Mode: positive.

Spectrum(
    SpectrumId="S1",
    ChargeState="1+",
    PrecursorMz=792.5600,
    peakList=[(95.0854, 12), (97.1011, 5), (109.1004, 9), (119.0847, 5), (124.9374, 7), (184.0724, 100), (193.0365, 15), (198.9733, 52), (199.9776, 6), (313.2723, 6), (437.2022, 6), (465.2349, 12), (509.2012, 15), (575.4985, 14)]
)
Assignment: Fragments with one fitting formula: 119.0847 C9H11+, 109.1004 C8H13+, 95.0854 C7H11+. Retention time: 2432 s.

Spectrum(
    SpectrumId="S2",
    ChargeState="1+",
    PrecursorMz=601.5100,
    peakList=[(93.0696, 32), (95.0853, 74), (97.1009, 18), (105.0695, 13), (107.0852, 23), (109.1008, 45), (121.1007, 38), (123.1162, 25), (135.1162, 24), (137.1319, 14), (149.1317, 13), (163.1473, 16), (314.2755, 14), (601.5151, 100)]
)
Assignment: Candidate ion formulas, none certain: C34H69N2O6+ (score 0.40, explains 96%). Fragments with one fitting formula: 163.1473 C12H19+, 149.1317 C11H17+, 137.1319 C10H17+, 135.1162 C10H15+, 123.1162 C9H15+, 121.1007 C9H13+, 109.1008 C8H13+, 107.0852 C8H11+, 105.0695 C8H9+, 97.1009 C7H13+, 95.0853 C7H11+, 93.0696 C7H9+. Retention time: 2339 s.

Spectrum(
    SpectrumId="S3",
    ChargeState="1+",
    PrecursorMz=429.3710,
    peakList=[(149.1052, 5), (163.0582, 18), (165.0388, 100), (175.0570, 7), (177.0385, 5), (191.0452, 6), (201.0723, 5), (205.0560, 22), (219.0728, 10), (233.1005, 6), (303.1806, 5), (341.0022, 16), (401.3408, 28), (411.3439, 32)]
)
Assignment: Composition C29H49O2+; not identified further. This scan alone may not settle the call. Much of the strong signal is not assigned to this ion. Retention time: 2378 s.

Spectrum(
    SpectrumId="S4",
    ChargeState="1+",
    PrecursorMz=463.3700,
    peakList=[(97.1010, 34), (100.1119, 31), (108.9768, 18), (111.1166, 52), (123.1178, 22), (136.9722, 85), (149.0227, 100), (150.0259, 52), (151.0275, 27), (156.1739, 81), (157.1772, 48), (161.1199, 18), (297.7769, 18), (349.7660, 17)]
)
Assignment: Fragments with one fitting formula: 156.1739 C10H22N+, 111.1166 C8H15+, 100.1119 C6H14N+, 97.1010 C7H13+. Retention time: 2539 s.

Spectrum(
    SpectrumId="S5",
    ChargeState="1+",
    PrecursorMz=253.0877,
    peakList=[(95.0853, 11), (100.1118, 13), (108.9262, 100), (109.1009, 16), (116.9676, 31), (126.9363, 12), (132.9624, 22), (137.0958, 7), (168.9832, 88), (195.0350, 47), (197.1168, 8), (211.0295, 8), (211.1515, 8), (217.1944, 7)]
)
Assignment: Fragments with one fitting formula: 137.0958 C9H13O+, 109.1009 C8H13+, 95.0853 C7H11+. Retention time: 2489 s.

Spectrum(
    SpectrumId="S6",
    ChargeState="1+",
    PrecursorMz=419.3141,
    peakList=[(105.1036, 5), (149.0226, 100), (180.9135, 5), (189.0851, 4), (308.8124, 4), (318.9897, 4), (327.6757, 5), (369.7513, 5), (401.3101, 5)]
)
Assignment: C26H43O4+; most likely C26H42O4 as [M+H]+. No structure assigned. Likely class: Benzene and substituted derivatives. Retention time: 2512 s.
Peak formulas, by exact mass: 149.0226 C8H5O3+
Ranked candidates for C26H42O4 [M+H]+: Diisononyl phthalate, CC(C)CCCCCCOC(=O)c1ccccc1C(=O)OCCCCCCC(C)C, p=18% | Octyl decyl phthalate, CCCCCCCCCCOC(=O)c1ccccc1C(=O)OCCCCCCCC, p=5% | 2-O-(5-methylhexyl) 1-O-undecyl benzene-1,2-dicarboxylate, CCCCCCCCCCCOC(=O)c1ccccc1C(=O)OCCCCC(C)C, p=4% | 1-O-dodecyl 2-O-(4-methylpentyl) benzene-1,2-dicarboxylate, CCCCCCCCCCCCOC(=O)c1ccccc1C(=O)OCCCC(C)C, p=4% | 2-O-butan-2-yl 1-O-tetradecyl benzene-1,2-dicarboxylate, CCCCCCCCCCCCCCOC(=O)c1ccccc1C(=O)OC(C)CC, p=3% | none of these, p=66%

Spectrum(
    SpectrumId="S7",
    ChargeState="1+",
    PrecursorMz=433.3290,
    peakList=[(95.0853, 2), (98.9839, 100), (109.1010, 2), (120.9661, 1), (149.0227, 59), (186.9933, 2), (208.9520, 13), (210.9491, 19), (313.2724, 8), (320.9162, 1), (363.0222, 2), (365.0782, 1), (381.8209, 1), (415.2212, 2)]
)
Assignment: Tentative composition C27H45O4+. Much of the strong signal is not assigned to this ion. Retention time: 2399 s.

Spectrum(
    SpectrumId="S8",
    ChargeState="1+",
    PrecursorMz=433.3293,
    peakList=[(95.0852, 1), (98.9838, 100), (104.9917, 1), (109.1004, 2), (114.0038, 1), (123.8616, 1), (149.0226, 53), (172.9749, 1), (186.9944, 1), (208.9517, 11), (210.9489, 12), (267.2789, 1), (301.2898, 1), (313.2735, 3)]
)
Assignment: Tentative composition C27H45O4+. Much of the strong signal is not assigned to this ion. Retention time: 2465 s.

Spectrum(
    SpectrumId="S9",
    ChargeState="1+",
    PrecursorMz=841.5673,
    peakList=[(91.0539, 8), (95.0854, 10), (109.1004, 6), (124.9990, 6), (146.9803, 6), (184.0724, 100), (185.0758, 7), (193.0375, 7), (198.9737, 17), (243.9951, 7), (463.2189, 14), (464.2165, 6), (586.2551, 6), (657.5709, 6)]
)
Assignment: Tentative composition C45H82N2O10P+. Retention time: 2408 s.
Peak formulas, by exact mass: 91.0539 C7H7+ | 95.0854 C7H11+ | 109.1004 C8H13+ | 124.9990 C2H6O4P+ | 184.0724 C5H15NO4P+ | 193.0375 C5H10N2O4P+ | 198.9737 C2H4N2O7P+ | 463.2189 C20H36N2O8P+

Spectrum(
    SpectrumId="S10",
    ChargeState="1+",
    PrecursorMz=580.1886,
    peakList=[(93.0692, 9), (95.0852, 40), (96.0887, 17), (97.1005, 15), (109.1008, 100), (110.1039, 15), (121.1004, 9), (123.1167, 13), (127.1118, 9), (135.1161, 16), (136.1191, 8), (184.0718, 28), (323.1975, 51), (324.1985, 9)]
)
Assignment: Fragments with one fitting formula: 135.1161 C10H15+, 127.1118 C8H15O+, 123.1167 C9H15+, 121.1004 C9H13+, 109.1008 C8H13+, 97.1005 C7H13+, 95.0852 C7H11+, 93.0692 C7H9+. Retention time: 2534 s.

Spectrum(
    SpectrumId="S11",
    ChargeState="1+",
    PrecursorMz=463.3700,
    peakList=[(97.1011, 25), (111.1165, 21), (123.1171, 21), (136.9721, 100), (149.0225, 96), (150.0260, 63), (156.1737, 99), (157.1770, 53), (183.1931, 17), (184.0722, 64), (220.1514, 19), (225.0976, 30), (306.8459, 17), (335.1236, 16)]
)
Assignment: Fragments with one fitting formula: 156.1737 C10H22N+, 123.1171 C9H15+, 111.1165 C8H15+, 97.1011 C7H13+. Retention time: 2475 s.

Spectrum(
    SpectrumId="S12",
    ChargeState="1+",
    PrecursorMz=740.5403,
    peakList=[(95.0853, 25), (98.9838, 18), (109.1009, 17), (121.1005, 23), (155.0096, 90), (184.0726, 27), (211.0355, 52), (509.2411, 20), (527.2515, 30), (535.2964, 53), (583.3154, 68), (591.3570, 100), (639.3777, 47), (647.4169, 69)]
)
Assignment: Tentative composition C38H79NO10P+. Another ion of the same compound would help confirm this. Much of the strong signal is not assigned to this ion. Retention time: 2547 s.

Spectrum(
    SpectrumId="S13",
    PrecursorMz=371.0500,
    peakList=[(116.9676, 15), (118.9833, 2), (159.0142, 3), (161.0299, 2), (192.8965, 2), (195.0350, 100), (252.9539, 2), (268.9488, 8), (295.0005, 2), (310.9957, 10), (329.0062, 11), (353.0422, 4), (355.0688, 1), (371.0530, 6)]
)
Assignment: Candidate ion formulas, none certain: C15H16FN2O4S2+ (score 0.36, explains 90%). Retention time: 2215 s.

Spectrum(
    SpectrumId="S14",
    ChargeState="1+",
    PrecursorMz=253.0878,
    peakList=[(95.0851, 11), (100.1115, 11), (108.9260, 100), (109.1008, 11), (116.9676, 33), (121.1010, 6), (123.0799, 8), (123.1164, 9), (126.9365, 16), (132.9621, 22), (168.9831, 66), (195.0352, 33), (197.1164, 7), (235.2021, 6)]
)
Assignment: Fragments with one fitting formula: 123.1164 C9H15+, 123.0799 C8H11O+, 121.1010 C9H13+, 109.1008 C8H13+, 95.0851 C7H11+. Retention time: 2394 s.

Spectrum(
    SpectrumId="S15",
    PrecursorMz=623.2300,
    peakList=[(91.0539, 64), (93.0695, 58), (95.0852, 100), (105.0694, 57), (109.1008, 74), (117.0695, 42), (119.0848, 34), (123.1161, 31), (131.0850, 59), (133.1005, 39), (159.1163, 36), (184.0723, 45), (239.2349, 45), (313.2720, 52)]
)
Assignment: Fragments with one fitting formula: 159.1163 C12H15+, 133.1005 C10H13+, 131.0850 C10H11+, 123.1161 C9H15+, 119.0848 C9H11+, 117.0695 C9H9+, 109.1008 C8H13+, 105.0694 C8H9+, 95.0852 C7H11+, 93.0695 C7H9+, 91.0539 C7H7+. Often a marker: 91.0539 (benzyl or tropylium); isomers are possible. Retention time: 2464 s.

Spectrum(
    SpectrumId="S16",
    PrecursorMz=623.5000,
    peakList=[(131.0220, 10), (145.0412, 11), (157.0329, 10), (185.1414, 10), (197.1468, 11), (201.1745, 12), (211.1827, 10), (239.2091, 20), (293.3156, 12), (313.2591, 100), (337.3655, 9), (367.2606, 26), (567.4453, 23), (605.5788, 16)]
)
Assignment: Composition C41H67O4+; not identified further. This scan alone may not settle the call. Much of the strong signal is not assigned to this ion. Retention time: 2278 s.

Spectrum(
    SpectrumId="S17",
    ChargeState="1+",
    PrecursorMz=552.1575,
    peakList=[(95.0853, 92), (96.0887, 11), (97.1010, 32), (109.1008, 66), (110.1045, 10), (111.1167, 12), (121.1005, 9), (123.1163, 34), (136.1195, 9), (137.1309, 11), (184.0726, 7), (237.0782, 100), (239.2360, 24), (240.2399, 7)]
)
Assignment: Fragments with one fitting formula: 123.1163 C9H15+, 121.1005 C9H13+, 111.1167 C8H15+, 109.1008 C8H13+, 97.1010 C7H13+, 95.0853 C7H11+. Retention time: 2518 s.

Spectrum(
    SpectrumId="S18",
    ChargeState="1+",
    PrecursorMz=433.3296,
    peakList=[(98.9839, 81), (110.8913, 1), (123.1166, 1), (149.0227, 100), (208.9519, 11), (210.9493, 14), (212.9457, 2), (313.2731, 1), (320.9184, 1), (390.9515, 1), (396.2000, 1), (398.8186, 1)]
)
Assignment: Tentative composition C27H45O4+. Much of the strong signal is not assigned to this ion. Retention time: 2336 s.

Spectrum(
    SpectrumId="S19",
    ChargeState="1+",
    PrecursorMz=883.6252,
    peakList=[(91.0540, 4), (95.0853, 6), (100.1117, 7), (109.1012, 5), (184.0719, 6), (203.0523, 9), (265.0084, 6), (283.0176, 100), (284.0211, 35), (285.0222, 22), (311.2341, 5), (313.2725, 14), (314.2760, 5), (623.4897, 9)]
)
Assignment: Fragments with one fitting formula: 100.1117 C6H14N+, 95.0853 C7H11+. Retention time: 2226 s.

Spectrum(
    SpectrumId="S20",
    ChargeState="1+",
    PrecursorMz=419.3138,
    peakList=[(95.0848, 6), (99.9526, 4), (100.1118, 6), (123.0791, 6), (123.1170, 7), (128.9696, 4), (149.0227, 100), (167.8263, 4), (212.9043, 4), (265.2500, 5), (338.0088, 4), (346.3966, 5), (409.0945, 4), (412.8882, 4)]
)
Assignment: C26H43O4+; most likely C26H42O4 as [M+H]+. No structure assigned. Likely class: Benzene and substituted derivatives. Retention time: 2420 s.
Peak formulas, by exact mass: 95.0848 C7H11+ | 123.0791 C8H11O+ | 123.1170 C9H15+ | 149.0227 C8H5O3+
Ranked candidates for C26H42O4 [M+H]+: Diisononyl phthalate, CC(C)CCCCCCOC(=O)c1ccccc1C(=O)OCCCCCCC(C)C, p=9% | Octyl decyl phthalate, CCCCCCCCCCOC(=O)c1ccccc1C(=O)OCCCCCCCC, p=6% | 1-O-dodecyl 2-O-(4-methylpentyl) benzene-1,2-dicarboxylate, CCCCCCCCCCCCOC(=O)c1ccccc1C(=O)OCCCC(C)C, p=4% | Dinonyl phthalate, CCCCCCCCCOC(=O)c1ccccc1C(=O)OCCCCCCCCC, p=4% | none of these, p=77%

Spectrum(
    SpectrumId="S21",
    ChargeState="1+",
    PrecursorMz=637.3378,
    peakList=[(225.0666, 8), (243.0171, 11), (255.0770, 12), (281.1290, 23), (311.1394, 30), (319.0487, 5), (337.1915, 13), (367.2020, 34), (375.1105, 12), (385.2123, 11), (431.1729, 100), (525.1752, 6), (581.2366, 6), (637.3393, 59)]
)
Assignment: Candidate ion formulas, none certain: C34H55O7P2+ (score 0.41, explains 90%). Retention time: 2379 s.

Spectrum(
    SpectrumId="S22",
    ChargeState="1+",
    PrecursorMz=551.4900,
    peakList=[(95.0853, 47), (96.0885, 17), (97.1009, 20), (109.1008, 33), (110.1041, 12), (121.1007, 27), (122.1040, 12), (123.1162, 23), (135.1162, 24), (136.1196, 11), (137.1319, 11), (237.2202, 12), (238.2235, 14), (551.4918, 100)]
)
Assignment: Candidate ion formulas, none certain: C37H63N2O+ (score 0.10, explains 62%). Fragments with one fitting formula: 137.1319 C10H17+, 135.1162 C10H15+, 123.1162 C9H15+, 121.1007 C9H13+, 109.1008 C8H13+, 97.1009 C7H13+, 95.0853 C7H11+. Retention time: 2248 s.

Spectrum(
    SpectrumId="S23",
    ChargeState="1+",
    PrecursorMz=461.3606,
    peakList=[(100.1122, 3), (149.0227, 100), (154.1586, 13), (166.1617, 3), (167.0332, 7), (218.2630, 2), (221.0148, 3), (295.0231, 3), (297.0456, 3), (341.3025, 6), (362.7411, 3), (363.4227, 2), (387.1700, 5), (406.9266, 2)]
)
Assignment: Tentative composition C29H49O4+. Another ion of the same compound would help confirm this. Retention time: 2393 s.
Peak formulas, by exact mass: 149.0227 C8H5O3+ | 167.0332 C8H7O4+ | 341.3025 C21H41O3+ (loss of C8H8O)

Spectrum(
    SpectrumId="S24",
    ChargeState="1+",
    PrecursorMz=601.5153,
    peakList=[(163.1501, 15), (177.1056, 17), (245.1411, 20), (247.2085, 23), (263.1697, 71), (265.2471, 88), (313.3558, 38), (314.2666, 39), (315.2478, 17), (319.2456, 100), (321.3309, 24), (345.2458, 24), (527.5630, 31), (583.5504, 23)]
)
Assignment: Tentative composition C39H69O4+. This scan alone may not settle the call. Much of the strong signal is not assigned to this ion. Retention time: 2399 s.

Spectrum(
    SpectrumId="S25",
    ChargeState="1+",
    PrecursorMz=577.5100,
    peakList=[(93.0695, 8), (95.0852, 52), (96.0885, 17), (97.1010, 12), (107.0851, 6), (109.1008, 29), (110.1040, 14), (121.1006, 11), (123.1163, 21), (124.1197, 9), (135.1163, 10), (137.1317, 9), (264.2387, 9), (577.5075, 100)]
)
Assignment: Fragments with one fitting formula: 137.1317 C10H17+, 135.1163 C10H15+, 123.1163 C9H15+, 121.1006 C9H13+, 109.1008 C8H13+, 107.0851 C8H11+, 97.1010 C7H13+, 95.0852 C7H11+, 93.0695 C7H9+. Retention time: 2303 s.

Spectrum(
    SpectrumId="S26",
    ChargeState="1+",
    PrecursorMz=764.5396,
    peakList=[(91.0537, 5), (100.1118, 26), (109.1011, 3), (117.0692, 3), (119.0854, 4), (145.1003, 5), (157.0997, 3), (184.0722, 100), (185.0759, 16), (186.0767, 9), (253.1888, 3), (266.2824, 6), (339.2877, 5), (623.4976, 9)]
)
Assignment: [M+H]+ of PS 34:0, C40H78NO10P. This scan alone may not settle the call. Retention time: 2404 s.
Peak formulas, by exact mass: 91.0537 C7H7+ | 100.1118 C6H14N+ | 145.1003 C11H13+ | 184.0722 C5H15NO4P+ | 266.2824 C18H36N+ | 339.2877 C21H39O3+ | 623.4976 C34H72O7P+ (loss of C6H7NO3)

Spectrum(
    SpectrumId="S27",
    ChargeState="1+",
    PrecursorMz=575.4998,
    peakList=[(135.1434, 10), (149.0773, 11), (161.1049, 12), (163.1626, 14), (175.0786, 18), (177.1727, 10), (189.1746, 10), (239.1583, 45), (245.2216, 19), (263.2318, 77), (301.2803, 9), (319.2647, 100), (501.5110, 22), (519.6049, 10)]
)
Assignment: Composition C37H67O4+; not identified further. This scan alone may not settle the call. Retention time: 2341 s.

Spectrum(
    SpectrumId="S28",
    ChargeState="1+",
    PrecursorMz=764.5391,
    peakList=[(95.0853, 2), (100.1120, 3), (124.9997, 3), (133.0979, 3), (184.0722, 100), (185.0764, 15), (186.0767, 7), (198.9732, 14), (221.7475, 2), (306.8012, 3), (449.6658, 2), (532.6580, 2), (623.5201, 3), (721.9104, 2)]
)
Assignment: Likely the lipid PS 34:0 (C40H78NO10P, [M+H]+). Retention time: 2286 s.
Peak formulas, by exact mass: 184.0722 C5H15NO4P+

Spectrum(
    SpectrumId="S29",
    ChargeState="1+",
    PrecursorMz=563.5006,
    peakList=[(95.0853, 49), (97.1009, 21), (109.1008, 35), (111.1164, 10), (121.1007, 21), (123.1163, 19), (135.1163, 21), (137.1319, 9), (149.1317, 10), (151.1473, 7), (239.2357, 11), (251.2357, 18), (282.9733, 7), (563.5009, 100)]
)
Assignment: Tentative composition C36H67O4+. Retention time: 2419 s.
Peak formulas, by exact mass: 95.0853 C7H11+ | 97.1009 C7H13+ | 109.1008 C8H13+ | 111.1164 C8H15+ | 121.1007 C9H13+ | 123.1163 C9H15+ | 135.1163 C10H15+ | 137.1319 C10H17+ | 149.1317 C11H17+ | 151.1473 C11H19+ | 239.2357 C16H31O+ | 251.2357 C17H31O+ | 563.5009 precursor

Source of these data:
Species: Mus musculus
Acquired on: LTQ Orbitrap Velos
Method: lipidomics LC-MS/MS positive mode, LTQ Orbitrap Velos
Material: lung
Time: 4 days
Data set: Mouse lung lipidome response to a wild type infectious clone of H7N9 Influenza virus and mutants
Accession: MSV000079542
